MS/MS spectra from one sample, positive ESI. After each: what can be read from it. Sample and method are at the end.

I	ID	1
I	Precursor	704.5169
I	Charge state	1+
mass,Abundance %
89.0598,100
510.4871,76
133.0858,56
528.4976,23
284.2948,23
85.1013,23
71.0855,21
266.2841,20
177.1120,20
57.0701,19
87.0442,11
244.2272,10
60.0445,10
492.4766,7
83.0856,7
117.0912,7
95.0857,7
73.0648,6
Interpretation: Ion formula probably C34H74NO13+. Class: Organooxygen compounds. Confidence 0.75. tR 9.5 min.
Peaks: 57.0701 = C4H9+ | 71.0855 = C5H11+ | 73.0648 = C4H9O+ | 83.0856 = C6H11+ | 85.1013 = C6H13+ | 87.0442 = C4H7O2+ | 89.0598 = C4H9O2+ | 95.0857 = C7H11+ | 117.0912 = C6H13O2+ | 133.0858 = C6H13O3+ | 177.1120 = C8H17O4+ | 244.2272 = C14H30NO2+ | 266.2841 = C18H36N+ | 284.2948 = C18H38NO+

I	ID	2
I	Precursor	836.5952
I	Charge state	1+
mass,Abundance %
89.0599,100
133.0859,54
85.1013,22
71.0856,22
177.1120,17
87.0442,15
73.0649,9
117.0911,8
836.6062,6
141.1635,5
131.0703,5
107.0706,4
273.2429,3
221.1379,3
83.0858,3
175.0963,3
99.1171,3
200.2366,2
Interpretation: C40H86NO16+; most likely C40H82O16 as [M+NH4]+. No structure assigned. Class: Organooxygen compounds. Confidence 0.89. tR 9.4 min.
Ranked candidates for C40H82O16 [M+NH4]+: 0.48 CCCCCCCCCCOCCOCCOCCOCCOCCOCCOCCOCCOCCOCCOCCOCCOCCOCCOCCO | 0.52 other
Peaks: 71.0856 = C5H11+ | 73.0649 = C4H9O+ | 85.1013 = C6H13+ | 87.0442 = C4H7O2+ | 89.0599 = C4H9O2+ | 117.0911 = C6H13O2+ | 131.0703 = C6H11O3+ | 133.0859 = C6H13O3+ | 141.1635 = C10H21+ | 177.1120 = C8H17O4+

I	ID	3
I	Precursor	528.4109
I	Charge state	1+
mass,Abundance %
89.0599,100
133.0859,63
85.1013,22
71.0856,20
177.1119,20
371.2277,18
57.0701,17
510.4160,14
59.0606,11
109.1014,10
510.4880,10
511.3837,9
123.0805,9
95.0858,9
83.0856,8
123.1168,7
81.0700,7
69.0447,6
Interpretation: [M+NH4]+ of C26H54O9; a weak lead is CCCCCCCCCCOCCOCCOCCOCCOCCOCCOCCOCCO or something close to it. Class: Organooxygen compounds. Confidence 0.67. tR 9.6 min.
Ranked candidates for C26H54O9 [M+NH4]+: 0.67 CCCCCCCCCCOCCOCCOCCOCCOCCOCCOCCOCCO | 0.33 other
Peaks: 57.0701 = C4H9+ | 71.0856 = C5H11+ | 81.0700 = C6H9+ | 83.0856 = C6H11+ | 85.1013 = C6H13+ | 89.0599 = C4H9O2+ | 95.0858 = C7H11+ | 109.1014 = C8H13+ | 133.0859 = C6H13O3+ | 177.1119 = C8H17O4+ | 371.2277 = C16H35O9+ | 511.3837 = C26H55O9+ (loss of NH3)

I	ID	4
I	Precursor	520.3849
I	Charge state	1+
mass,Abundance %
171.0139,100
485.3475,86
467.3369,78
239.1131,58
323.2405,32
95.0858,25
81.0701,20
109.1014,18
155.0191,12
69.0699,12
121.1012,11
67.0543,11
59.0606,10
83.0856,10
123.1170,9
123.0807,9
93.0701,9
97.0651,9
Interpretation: Losses from the precursor: H2O + NH3 to 485.3475. Fragments with one fitting formula: 109.1014 C8H13+, 97.0651 C6H9O+, 95.0858 C7H11+, 93.0701 C7H9+, 83.0856 C6H11+, 81.0701 C6H9+, 69.0699 C5H9+, 67.0543 C5H7+, 59.0606 C2H7N2+. No confident formula. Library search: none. tR 9.6 min.

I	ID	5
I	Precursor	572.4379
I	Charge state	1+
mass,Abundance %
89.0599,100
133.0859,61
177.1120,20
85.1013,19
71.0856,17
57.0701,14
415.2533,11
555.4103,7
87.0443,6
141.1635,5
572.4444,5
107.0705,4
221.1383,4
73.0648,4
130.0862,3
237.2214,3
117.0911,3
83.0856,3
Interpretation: [M+NH4]+ of C28H58O10; a weak lead is CCCCCCCCCCOCCOCCOCCOCCOCCOCCOCCOCCOCCO or something close to it. Class: Organooxygen compounds. Confidence 0.53. tR 9.5 min.
Ranked candidates for C28H58O10 [M+NH4]+: 0.53 CCCCCCCCCCOCCOCCOCCOCCOCCOCCOCCOCCOCCO | 0.04 CC(C)CCCCCCCOCCOCCOCCOCCOCCOCCOCCOCCOCCO | 0.43 other
Peaks: 57.0701 = C4H9+ | 71.0856 = C5H11+ | 85.1013 = C6H13+ | 87.0443 = C4H7O2+ | 89.0599 = C4H9O2+ | 107.0705 = C4H11O3+ | 133.0859 = C6H13O3+ | 141.1635 = C10H21+ | 177.1120 = C8H17O4+ | 555.4103 = C28H59O10+ (loss of NH3) | 572.4444 = C28H62NO10+ precursor

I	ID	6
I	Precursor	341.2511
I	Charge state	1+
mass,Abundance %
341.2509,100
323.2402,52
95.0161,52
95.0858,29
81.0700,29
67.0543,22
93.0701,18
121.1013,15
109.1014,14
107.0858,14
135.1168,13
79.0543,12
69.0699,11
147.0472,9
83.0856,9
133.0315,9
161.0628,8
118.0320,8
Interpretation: Losses from the precursor: H2O to 323.2402. Fragments with one fitting formula: 135.1168 C10H15+, 109.1014 C8H13+, 107.0858 C8H11+, 95.0858 C7H11+, 93.0701 C7H9+, 83.0856 C6H11+, 81.0700 C6H9+, 79.0543 C6H7+, 69.0699 C5H9+, 67.0543 C5H7+. Formula candidates: C20H37O2S+ 0.20. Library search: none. tR 9.1 min.

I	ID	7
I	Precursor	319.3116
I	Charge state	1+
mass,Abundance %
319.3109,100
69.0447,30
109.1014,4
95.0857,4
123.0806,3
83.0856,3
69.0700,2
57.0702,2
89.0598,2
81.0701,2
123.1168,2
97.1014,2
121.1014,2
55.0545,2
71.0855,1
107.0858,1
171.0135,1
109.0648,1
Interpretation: Ion formula probably C21H39N2+. Confidence 0.51. tR 9.6 min.
Peaks: 55.0545 = C4H7+ | 57.0702 = C4H9+ | 69.0447 = C3H5N2+ | 69.0700 = C5H9+ | 71.0855 = C5H11+ | 81.0701 = C6H9+ | 83.0856 = C6H11+ | 95.0857 = C7H11+ | 97.1014 = C7H13+ | 107.0858 = C8H11+ | 109.1014 = C8H13+ | 319.3109 = C21H39N2+ precursor

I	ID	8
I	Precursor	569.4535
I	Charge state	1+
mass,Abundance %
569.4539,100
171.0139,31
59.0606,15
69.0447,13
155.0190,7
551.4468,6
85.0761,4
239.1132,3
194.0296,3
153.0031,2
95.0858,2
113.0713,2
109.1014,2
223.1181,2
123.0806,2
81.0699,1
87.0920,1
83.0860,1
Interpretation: Fragments with one fitting formula: 113.0713 C5H9N2O+, 109.1014 C8H13+, 95.0858 C7H11+, 85.0761 C4H9N2+, 69.0447 C3H5N2+, 59.0606 C2H7N2+. No confident formula. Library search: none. tR 9.6 min.

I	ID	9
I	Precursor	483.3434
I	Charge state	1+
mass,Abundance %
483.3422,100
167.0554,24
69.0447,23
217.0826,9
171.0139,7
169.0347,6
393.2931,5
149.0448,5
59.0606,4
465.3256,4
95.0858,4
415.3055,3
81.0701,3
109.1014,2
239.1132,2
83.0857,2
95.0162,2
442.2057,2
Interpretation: Ion formula probably C26H47N2O6+. The call may need more than this one scan. Confidence 0.60. tR 9.3 min.
Ranked candidates for C26H43NO6 [M+NH4]+: 0.08 glycohyocholic acid, CC(CCC(=O)NCC(=O)O)C1CCC2C3C(O)C(O)C4CC(O)CCC4(C)C3CCC12C | 0.04 CC(CCC(=O)NCC(=O)O)C1CCC2C3(O)CCC4CC(O)CCC4(C)C3CC(O)C12C | 0.03 glycocholic acid, CC(CCC(=O)NCC(=O)O)C1CCC2C3C(O)CC4CC(O)CCC4(C)C3CC(O)C12C | 0.85 other
Peaks: 59.0606 = C2H7N2+ | 69.0447 = C3H5N2+ | 81.0701 = C6H9+ | 83.0857 = C6H11+ | 95.0858 = C7H11+ | 109.1014 = C8H13+ | 149.0448 = C5H9O5+ | 167.0554 = C5H11O6+ | 217.0826 = C8H13N2O5+ | 415.3055 = C23H43O6+ (loss of C3H4N2) | 483.3422 = C26H47N2O6+ precursor

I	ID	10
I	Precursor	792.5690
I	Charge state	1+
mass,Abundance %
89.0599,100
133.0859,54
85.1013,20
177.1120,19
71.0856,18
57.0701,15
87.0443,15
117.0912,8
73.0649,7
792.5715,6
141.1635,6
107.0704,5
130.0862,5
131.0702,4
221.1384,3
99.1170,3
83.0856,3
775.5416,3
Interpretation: Likely CCCCCCCCCCOCCOCCOCCOCCOCCOCCOCCOCCOCCOCCOCCOCCOCCOCCO or a close isomer (C38H78O15, [M+NH4]+). Class: Organooxygen compounds. Confidence 0.70. tR 9.4 min.
Ranked candidates for C38H78O15 [M+NH4]+: 0.70 CCCCCCCCCCOCCOCCOCCOCCOCCOCCOCCOCCOCCOCCOCCOCCOCCOCCO | 0.30 other
Peaks: 57.0701 = C4H9+ | 71.0856 = C5H11+ | 73.0649 = C4H9O+ | 85.1013 = C6H13+ | 87.0443 = C4H7O2+ | 89.0599 = C4H9O2+ | 107.0704 = C4H11O3+ | 117.0912 = C6H13O2+ | 131.0702 = C6H11O3+ | 133.0859 = C6H13O3+ | 141.1635 = C10H21+ | 177.1120 = C8H17O4+ | 792.5715 = C38H82NO15+ precursor

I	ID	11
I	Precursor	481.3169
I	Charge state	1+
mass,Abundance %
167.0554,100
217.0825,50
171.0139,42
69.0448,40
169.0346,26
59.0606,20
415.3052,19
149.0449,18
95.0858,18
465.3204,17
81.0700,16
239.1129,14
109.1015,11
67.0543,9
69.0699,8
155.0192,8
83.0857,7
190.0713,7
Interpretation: Fragments with one fitting formula: 149.0449 C5H9O5+, 109.1015 C8H13+, 95.0858 C7H11+, 83.0857 C6H11+, 81.0700 C6H9+, 69.0699 C5H9+, 69.0448 C3H5N2+, 67.0543 C5H7+, 59.0606 C2H7N2+. No confident formula. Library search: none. tR 9.5 min.

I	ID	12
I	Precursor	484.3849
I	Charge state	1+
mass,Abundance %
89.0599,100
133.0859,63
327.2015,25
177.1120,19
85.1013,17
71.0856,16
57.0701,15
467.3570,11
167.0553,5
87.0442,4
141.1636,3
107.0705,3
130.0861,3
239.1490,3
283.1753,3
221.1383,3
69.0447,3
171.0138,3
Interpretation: [M+NH4]+ of C24H50O8; a weak lead is CCCCCCCCCCOCCOCCOCCOCCOCCOCCOCCO or something close to it. Class: Organooxygen compounds. Confidence 0.66. tR 9.5 min.
Ranked candidates for C24H50O8 [M+NH4]+: 0.66 CCCCCCCCCCOCCOCCOCCOCCOCCOCCOCCO | 0.34 other
Peaks: 57.0701 = C4H9+ | 71.0856 = C5H11+ | 85.1013 = C6H13+ | 89.0599 = C4H9O2+ | 133.0859 = C6H13O3+ | 167.0553 = C5H11O6+ | 177.1120 = C8H17O4+ | 327.2015 = C14H31O8+

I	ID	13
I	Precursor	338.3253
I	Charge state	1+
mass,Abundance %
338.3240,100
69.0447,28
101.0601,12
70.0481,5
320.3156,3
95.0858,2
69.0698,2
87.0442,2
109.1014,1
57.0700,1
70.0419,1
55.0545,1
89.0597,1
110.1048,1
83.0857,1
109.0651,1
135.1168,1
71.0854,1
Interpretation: Losses from the precursor: H2O to 320.3156. Fragments with one fitting formula: 109.1014 C8H13+, 101.0601 C5H9O2+, 95.0858 C7H11+, 87.0442 C4H7O2+, 69.0698 C5H9+, 69.0447 C3H5N2+. No confident formula. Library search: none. tR 9.0 min.

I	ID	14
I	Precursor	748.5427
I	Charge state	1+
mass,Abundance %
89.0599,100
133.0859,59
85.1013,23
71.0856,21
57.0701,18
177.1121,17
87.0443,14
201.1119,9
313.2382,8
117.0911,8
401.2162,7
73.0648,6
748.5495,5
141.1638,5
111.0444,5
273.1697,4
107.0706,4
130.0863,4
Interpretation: [M+NH4]+ of C36H74O14; a weak lead is CCCCCCCCCCOCCOCCOCCOCCOCCOCCOCCOCCOCCOCCOCCOCCOCCO or something close to it. Class: Organooxygen compounds. Confidence 0.59. tR 9.4 min.
Ranked candidates for C36H74O14 [M+NH4]+: 0.59 CCCCCCCCCCOCCOCCOCCOCCOCCOCCOCCOCCOCCOCCOCCOCCOCCO | 0.41 other
Peaks: 57.0701 = C4H9+ | 71.0856 = C5H11+ | 73.0648 = C4H9O+ | 85.1013 = C6H13+ | 87.0443 = C4H7O2+ | 89.0599 = C4H9O2+ | 107.0706 = C4H11O3+ | 111.0444 = C6H7O2+ | 117.0911 = C6H13O2+ | 133.0859 = C6H13O3+ | 141.1638 = C10H21+ | 177.1121 = C8H17O4+ | 201.1119 = C10H17O4+ | 273.1697 = C14H25O5+ | 313.2382 = C18H33O4+ | 748.5495 = C36H78NO14+ precursor

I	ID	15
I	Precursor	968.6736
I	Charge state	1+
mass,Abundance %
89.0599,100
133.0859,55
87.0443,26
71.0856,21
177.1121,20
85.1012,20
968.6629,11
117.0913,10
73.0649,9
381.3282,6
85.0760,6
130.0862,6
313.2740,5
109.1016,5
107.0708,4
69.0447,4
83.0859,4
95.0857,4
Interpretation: C46H98NO19+; most likely C46H94O19 as [M+NH4]+. No structure assigned. Confidence 0.82. tR 9.4 min.
Ranked candidates for C46H94O19 [M+NH4]+: 0.30 CCCCCCCCCCOCCOCCOCCOCCOCCOCCOCCOCCOCCOCCOCCOCCOCCOCCOCCOCCOCCOCCO | 0.70 other
Peaks: 71.0856 = C5H11+ | 73.0649 = C4H9O+ | 83.0859 = C6H11+ | 85.1012 = C6H13+ | 87.0443 = C4H7O2+ | 89.0599 = C4H9O2+ | 95.0857 = C7H11+ | 107.0708 = C4H11O3+ | 109.1016 = C8H13+ | 117.0913 = C6H13O2+ | 133.0859 = C6H13O3+ | 177.1121 = C8H17O4+ | 313.2740 = C19H37O3+

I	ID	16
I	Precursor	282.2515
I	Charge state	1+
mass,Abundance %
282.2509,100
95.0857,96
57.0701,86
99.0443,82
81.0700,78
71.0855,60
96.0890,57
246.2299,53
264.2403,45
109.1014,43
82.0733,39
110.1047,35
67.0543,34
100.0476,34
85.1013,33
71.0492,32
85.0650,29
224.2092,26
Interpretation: The ion is C18H33O2+. What was isolated is the M+1 isotope of that ion. Confidence 0.92. tR 9.2 min.

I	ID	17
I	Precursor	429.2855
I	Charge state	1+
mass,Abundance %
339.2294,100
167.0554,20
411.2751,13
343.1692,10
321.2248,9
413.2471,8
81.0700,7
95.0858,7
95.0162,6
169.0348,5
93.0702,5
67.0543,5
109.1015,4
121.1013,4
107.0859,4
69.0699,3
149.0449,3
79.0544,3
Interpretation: Losses from the precursor: H2O to 411.2751. Fragments with one fitting formula: 95.0858 C7H11+, 93.0702 C7H9+, 81.0700 C6H9+. No confident formula. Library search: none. tR 9.5 min.

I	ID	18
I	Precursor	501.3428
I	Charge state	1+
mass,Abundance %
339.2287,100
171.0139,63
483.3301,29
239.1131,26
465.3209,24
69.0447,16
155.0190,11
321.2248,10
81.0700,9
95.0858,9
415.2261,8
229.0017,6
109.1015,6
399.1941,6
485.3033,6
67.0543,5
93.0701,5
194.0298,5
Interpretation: Losses from the precursor: 2 H2O to 465.3209. Fragments with one fitting formula: 109.1015 C8H13+, 95.0858 C7H11+, 93.0701 C7H9+, 81.0700 C6H9+, 69.0447 C3H5N2+, 67.0543 C5H7+. No confident formula. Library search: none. tR 9.2 min.

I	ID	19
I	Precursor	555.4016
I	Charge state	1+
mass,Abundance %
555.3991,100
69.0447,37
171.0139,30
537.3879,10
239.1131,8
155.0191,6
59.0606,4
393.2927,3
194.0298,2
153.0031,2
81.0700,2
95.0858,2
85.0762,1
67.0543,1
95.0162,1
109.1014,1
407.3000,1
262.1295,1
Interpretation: Fragments with one fitting formula: 69.0447 C3H5N2+, 59.0606 C2H7N2+. No confident formula. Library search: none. tR 9.3 min.

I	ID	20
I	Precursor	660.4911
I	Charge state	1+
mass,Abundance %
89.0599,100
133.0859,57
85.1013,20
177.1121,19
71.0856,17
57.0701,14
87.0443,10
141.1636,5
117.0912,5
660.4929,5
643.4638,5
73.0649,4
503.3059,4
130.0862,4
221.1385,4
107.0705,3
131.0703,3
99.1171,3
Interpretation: [M+NH4]+ of C32H66O12; a weak lead is CCCCCCCCCCOCCOCCOCCOCCOCCOCCOCCOCCOCCOCCOCCO or something close to it. Class: Organooxygen compounds. Confidence 0.61. tR 9.5 min.
Ranked candidates for C32H66O12 [M+NH4]+: 0.61 CCCCCCCCCCOCCOCCOCCOCCOCCOCCOCCOCCOCCOCCOCCO | 0.39 other
Peaks: 57.0701 = C4H9+ | 71.0856 = C5H11+ | 73.0649 = C4H9O+ | 85.1013 = C6H13+ | 87.0443 = C4H7O2+ | 89.0599 = C4H9O2+ | 117.0912 = C6H13O2+ | 133.0859 = C6H13O3+ | 141.1636 = C10H21+ | 177.1121 = C8H17O4+ | 503.3059 = C22H47O12+ | 643.4638 = C32H67O12+ (loss of NH3) | 660.4929 = C32H70NO12+ precursor

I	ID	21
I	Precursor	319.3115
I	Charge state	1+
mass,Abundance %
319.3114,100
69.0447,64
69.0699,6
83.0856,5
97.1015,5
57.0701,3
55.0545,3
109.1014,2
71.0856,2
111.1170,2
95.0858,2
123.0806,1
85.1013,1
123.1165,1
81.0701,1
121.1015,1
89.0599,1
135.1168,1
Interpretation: Ion formula probably C21H39N2+. Confidence 0.51. tR 9.0 min.
Peaks: 55.0545 = C4H7+ | 57.0701 = C4H9+ | 69.0447 = C3H5N2+ | 69.0699 = C5H9+ | 83.0856 = C6H11+ | 97.1015 = C7H13+ | 319.3114 = C21H39N2+ precursor

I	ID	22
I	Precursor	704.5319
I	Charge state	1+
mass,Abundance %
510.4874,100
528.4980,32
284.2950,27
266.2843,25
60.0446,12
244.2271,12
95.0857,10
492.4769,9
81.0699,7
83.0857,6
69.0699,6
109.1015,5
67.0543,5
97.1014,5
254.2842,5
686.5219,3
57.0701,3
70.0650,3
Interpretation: The ion is C38H74NO10+. tR 9.3 min.

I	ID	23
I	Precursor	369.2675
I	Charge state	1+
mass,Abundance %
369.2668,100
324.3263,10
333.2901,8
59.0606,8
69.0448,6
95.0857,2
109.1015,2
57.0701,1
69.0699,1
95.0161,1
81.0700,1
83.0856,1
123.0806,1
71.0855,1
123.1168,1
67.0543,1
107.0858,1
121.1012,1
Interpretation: Losses from the precursor: HCl to 333.2901. Fragments with one fitting formula: 109.1015 C8H13+, 107.0858 C8H11+, 95.0857 C7H11+, 83.0856 C6H11+, 81.0700 C6H9+, 71.0855 C5H11+, 69.0699 C5H9+, 69.0448 C3H5N2+, 67.0543 C5H7+, 59.0606 C2H7N2+, 57.0701 C4H9+. No confident formula. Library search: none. tR 9.3 min.

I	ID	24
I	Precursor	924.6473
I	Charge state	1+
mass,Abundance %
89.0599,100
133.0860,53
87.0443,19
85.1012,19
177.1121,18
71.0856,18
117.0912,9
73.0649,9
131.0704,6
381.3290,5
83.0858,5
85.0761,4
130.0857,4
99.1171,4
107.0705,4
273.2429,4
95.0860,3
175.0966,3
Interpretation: [M+NH4]+ of C44H90O18; a weak lead is CCCCCCCCCCOCCOCCOCCOCCOCCOCCOCCOCCOCCOCCOCCOCCOCCOCCOCCOCCOCCO or something close to it. Confidence 0.52. tR 9.4 min.
Ranked candidates for C44H90O18 [M+NH4]+: 0.41 CCCCCCCCCCOCCOCCOCCOCCOCCOCCOCCOCCOCCOCCOCCOCCOCCOCCOCCOCCOCCO | 0.59 other
Peaks: 71.0856 = C5H11+ | 73.0649 = C4H9O+ | 83.0858 = C6H11+ | 85.1012 = C6H13+ | 87.0443 = C4H7O2+ | 89.0599 = C4H9O2+ | 99.1171 = C7H15+ | 107.0705 = C4H11O3+ | 117.0912 = C6H13O2+ | 131.0704 = C6H11O3+ | 133.0860 = C6H13O3+ | 177.1121 = C8H17O4+

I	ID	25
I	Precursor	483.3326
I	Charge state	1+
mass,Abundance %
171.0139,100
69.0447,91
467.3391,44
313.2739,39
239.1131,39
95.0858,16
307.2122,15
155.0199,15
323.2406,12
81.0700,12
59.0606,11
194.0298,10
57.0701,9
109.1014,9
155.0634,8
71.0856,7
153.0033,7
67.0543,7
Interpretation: Ion formula probably C27H47O7+. The call may need more than this one scan. Some main peaks are unassigned, so the spectrum may be mixed. tR 9.7 min.

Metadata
Mass spectrometer: Q Exactive
Method: positive mode, Q Exactive, MS2 DDA
Run type: pooled QC
Project: DOM LCMS Interlab Ring Trial - Lab 2
